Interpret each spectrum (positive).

{"SpectrumId": 1, "SelectedIonMz": 229.1433, "PrecursorCharge": "1+", "data": [[227.183, 999], [181.178, 420], [109.101, 409, "C8H13+"], [67.055, 392, "C5H7+"], [81.070, 385, "C6H9+"], [83.086, 331, "C6H11+"], [55.055, 317, "C4H7+"], [69.070, 290, "C5H9+"], [95.086, 274, "C7H11+"], [164.151, 225], [82.074, 187], [84.089, 182], [212.164, 179], [93.070, 177, "C7H9+"]]}
Result: Ion C12H21O4+, likely [M+H]+ of C12H20O4; structure open. A better scan would help confirm this. (p = 0.84). Eluted at 2.6 min.

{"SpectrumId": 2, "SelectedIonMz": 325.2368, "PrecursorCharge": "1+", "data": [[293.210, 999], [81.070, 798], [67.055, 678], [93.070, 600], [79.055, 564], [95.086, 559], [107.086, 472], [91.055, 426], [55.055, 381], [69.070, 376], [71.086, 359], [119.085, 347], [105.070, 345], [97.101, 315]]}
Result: Low-mass fragments fit 119.085 C9H11+, 107.086 C8H11+, 105.070 C8H9+, 97.101 C7H13+, 95.086 C7H11+, 93.070 C7H9+, 91.055 C7H7+, 81.070 C6H9+, 79.055 C6H7+, 71.086 C5H11+, 69.070 C5H9+, 67.055 C5H7+, 55.055 C4H7+. Often a marker: 91.055 (benzyl or tropylium); isomers are possible. No formula scored well. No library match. Eluted at 2.6 min.

{"SpectrumId": 3, "SelectedIonMz": 574.3110, "PrecursorCharge": "1+", "data": [[104.107, 999, "C5H14NO+"], [86.097, 367, "C5H12N+"], [515.237, 364, "C23H41NaO9P+"], [184.073, 299], [574.311, 200, "precursor"], [391.244, 150], [146.982, 117, "C2H5NaO4P+"], [516.241, 99], [125.000, 73], [60.081, 68, "C3H10N+"], [67.055, 52, "C5H7+"], [81.070, 50, "C6H9+"], [71.073, 48], [105.110, 43]]}
Result: Tentatively the lipid LPC 18:2;O2 (C26H50NO9P, [M+Na]+). A better scan would help confirm this. (p = 0.74). Eluted at 2.6 min.

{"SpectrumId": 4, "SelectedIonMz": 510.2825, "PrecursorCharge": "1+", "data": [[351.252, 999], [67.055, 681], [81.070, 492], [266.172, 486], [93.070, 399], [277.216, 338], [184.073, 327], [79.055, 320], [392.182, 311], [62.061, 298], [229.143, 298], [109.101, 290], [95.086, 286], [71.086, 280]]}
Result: Candidate ion formulas, none certain: C23H45NO9P+ (100% of fragment height); C28H41NNaO6+ (100% of fragment height). Top candidate: [M+H]+ of C23H44NO9P. If C23H45NO9P+: main product ions: 392.182 C17H31NO7P+, 351.252 C21H35O4+, 277.216 C18H29O2+, 229.143 C12H21O4+, 184.073 C5H15NO4P+, 109.101 C8H13+, 95.086 C7H11+, 93.070 C7H9+, 81.070 C6H9+, 79.055 C6H7+, 71.086 C5H11+, 67.055 C5H7+, 62.061 C2H8NO+. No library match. Eluted at 2.6 min.

{"SpectrumId": 5, "SelectedIonMz": 602.3102, "PrecursorCharge": "1+", "data": [[76.022, 999, "C2H6NS+"], [179.048, 996, "C5H11N2O3S+"], [162.022, 519, "C5H8NO3S+"], [308.090, 389, "C15H16O7+•"], [116.017, 311, "C4H6NOS+"], [184.073, 295, "C9H12O4+•"], [97.101, 261, "C7H13+"], [473.267, 259, "C23H41N2O6S+"], [86.097, 253, "C5H12N+"], [277.216, 223, "C16H27N3O+•"], [58.996, 213, "C2H3S+"], [55.055, 213, "C4H7+"], [67.055, 194, "C5H7+"], [83.086, 186, "C6H11+"]]}
Result: Ion C28H48N3O9S+, likely [M+H]+ of C28H47N3O9S; structure open. (p = 0.82). Eluted at 2.6 min.

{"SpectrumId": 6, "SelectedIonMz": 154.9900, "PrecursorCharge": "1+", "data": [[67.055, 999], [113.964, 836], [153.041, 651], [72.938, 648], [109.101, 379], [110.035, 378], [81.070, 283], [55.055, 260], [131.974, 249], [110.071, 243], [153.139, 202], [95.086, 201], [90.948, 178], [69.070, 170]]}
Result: Likely iron adduct ion: FeC4H7N2O+. (p = 0.94). Eluted at 2.6 min.

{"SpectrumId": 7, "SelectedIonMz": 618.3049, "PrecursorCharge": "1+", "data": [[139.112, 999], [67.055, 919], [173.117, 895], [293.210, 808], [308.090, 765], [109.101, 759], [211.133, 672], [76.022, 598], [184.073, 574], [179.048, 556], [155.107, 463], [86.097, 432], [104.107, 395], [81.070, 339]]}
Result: Low-mass fragments fit 109.101 C8H13+, 104.107 C5H14NO+, 86.097 C5H12N+, 81.070 C6H9+, 67.055 C5H7+. Often a marker: 104.107 (choline); isomers are possible. Candidate ion formulas, none certain: C28H48N3O10S+ (100% of fragment height). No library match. Eluted at 2.6 min.

{"SpectrumId": 8, "SelectedIonMz": 552.3297, "PrecursorCharge": "1+", "data": [[184.073, 999, "C5H15NO4P+"], [104.107, 416, "C5H14NO+"], [86.097, 391, "C5H12N+"], [125.000, 237, "C2H6O4P+"], [60.081, 98, "C3H10N+"], [552.329, 75, "precursor"], [534.319, 70, "C26H49NO8P+"], [185.077, 50], [71.073, 41], [98.984, 32], [500.214, 21], [535.323, 20]]}
Result: Tentatively the lipid LPC 18:2;O2 (C26H50NO9P, [M+H]+). (p = 0.90). Eluted at 2.6 min.

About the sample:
Organism or sample type: Mus musculus
Mass spectrometer: Q Exactive Plus
Preparation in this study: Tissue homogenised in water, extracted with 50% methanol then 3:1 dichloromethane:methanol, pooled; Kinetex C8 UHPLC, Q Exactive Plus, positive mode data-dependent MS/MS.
Time: 17 days after infection
Treatment: infected, benznidazole
Method: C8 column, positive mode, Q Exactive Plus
Material: oesophagus
Strain: C3H/HeJ
Health: acute Chagas disease
Dataset: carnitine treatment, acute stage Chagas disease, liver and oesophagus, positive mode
Keywords: Chagas disease, treatment, carnitine, benznidazole, liver, oesophagus
